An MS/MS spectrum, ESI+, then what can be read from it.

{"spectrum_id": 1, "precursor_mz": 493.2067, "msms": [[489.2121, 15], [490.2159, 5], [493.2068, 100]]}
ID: Best ion formula, uncertain: C25H33O10+. This scan alone may not settle the call.
